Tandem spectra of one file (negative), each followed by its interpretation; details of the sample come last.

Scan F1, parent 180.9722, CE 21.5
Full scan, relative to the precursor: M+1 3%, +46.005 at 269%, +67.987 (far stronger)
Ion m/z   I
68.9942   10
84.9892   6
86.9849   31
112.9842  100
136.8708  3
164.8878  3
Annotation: Reads as inorganic or metal-containing ion. (p = 0.80). Elutes at 1716 s.

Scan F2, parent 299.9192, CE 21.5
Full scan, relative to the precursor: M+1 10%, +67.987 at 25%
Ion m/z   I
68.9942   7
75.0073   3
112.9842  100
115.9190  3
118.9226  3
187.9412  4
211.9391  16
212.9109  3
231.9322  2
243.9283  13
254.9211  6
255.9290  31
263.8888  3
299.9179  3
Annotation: Reads as inorganic or metal-containing ion. (p = 0.80). Elutes at 1726 s.

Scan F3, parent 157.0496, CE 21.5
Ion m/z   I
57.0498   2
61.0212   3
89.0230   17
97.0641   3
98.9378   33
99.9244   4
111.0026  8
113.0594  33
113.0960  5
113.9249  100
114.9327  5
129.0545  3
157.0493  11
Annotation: Reads as inorganic or metal-containing ion. This scan alone may not settle the call. (p = 0.78) The spectrum may be mixed. Elutes at 1726 s.

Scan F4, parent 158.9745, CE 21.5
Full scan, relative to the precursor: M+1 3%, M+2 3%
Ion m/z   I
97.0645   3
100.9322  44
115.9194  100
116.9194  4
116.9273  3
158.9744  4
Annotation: Reads as inorganic or metal-containing ion. (p = 0.80). Elutes at 1727 s.

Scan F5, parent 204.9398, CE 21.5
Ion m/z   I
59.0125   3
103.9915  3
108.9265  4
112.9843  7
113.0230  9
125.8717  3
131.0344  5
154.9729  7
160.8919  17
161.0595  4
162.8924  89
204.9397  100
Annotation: Reads as inorganic or metal-containing ion. This scan alone may not settle the call. (p = 0.78). Elutes at 1724 s.

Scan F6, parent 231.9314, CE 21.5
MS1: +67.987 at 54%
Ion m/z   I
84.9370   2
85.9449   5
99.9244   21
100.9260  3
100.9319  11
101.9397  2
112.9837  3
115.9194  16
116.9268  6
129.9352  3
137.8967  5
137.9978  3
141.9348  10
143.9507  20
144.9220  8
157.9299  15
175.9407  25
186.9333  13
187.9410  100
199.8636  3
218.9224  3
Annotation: Reads as inorganic or metal-containing ion. (p = 0.80). Elutes at 1716 s.

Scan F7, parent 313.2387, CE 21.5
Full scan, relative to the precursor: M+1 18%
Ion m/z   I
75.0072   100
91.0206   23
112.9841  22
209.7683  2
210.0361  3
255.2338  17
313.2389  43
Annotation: Ion C18H33O4-, likely [M-H]- of C18H34O4; structure open. Some main peaks are unassigned, so the spectrum may be mixed. Elutes at 1728 s.

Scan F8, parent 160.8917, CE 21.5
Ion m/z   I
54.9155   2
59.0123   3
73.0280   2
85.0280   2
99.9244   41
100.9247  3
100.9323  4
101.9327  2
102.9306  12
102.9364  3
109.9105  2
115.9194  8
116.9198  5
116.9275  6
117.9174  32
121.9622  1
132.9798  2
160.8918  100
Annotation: Reads as inorganic or metal-containing ion. (p = 0.80) The spectrum may be mixed. Elutes at 1726 s.

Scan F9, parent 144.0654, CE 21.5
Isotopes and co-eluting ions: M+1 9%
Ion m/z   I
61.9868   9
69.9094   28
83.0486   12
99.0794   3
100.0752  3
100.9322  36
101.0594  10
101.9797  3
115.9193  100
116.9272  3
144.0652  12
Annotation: Reads as inorganic or metal-containing ion. (p = 0.80). Elutes at 1723 s.

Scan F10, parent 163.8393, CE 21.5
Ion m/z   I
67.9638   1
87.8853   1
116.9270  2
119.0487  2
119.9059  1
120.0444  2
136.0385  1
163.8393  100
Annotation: Reads as inorganic or metal-containing ion. This scan alone may not settle the call. (p = 0.78). Elutes at 1716 s.

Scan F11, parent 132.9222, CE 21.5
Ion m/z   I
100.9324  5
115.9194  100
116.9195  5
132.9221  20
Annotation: Reads as inorganic or metal-containing ion. This scan alone may not settle the call. (p = 0.78). Elutes at 1716 s.

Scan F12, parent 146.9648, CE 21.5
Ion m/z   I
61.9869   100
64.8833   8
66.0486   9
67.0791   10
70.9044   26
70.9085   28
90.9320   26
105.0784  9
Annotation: Reads as inorganic or metal-containing ion. (p = 0.80) The spectrum may be mixed. Elutes at 1716 s.

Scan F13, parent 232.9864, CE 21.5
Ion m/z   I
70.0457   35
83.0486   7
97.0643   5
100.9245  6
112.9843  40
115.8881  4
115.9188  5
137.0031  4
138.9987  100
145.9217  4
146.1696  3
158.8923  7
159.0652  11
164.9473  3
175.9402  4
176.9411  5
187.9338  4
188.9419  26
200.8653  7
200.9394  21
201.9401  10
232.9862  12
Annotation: Reads as inorganic or metal-containing ion. (p = 0.80) The spectrum may be mixed. Elutes at 1718 s.

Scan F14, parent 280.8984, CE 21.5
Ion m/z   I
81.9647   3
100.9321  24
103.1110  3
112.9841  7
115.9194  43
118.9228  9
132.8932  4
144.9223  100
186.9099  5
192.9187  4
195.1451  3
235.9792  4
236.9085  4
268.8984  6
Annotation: Reads as inorganic or metal-containing ion. (p = 0.80). Elutes at 1717 s.

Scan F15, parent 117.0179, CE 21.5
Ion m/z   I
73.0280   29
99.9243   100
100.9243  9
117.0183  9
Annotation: Reads as inorganic or metal-containing ion. (p = 0.80) The spectrum may be mixed. Elutes at 1718 s.

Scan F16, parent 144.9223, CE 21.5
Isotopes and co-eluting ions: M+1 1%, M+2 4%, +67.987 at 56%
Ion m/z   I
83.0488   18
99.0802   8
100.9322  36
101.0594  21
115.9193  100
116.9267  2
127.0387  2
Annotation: Reads as inorganic or metal-containing ion. (p = 0.80). Elutes at 1716 s.

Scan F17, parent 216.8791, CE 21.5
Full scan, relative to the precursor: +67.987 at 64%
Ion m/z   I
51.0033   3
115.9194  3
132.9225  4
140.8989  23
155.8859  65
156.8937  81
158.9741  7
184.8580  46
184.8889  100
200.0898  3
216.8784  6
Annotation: Reads as inorganic or metal-containing ion. (p = 0.80). Elutes at 1719 s.

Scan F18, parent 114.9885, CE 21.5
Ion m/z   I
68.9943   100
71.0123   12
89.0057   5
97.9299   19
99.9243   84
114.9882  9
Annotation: Reads as inorganic or metal-containing ion. This scan alone may not settle the call. (p = 0.78) The spectrum may be mixed. Elutes at 1720 s.

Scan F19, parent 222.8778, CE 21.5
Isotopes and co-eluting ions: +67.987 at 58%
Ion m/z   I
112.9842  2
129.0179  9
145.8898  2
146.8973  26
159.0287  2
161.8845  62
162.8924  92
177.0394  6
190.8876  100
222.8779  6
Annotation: Reads as inorganic or metal-containing ion. (p = 0.80). Elutes at 1716 s.

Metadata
Species: Solanum lycopersicum
Mass spectrometer: Thermo Q Exactive Plus Orbitrap
Method: C30 reversed phase, negative mode
Extract: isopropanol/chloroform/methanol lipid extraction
Material: roots
Strain: Moneymaker
Treatment: control (no waterlogging)
Title: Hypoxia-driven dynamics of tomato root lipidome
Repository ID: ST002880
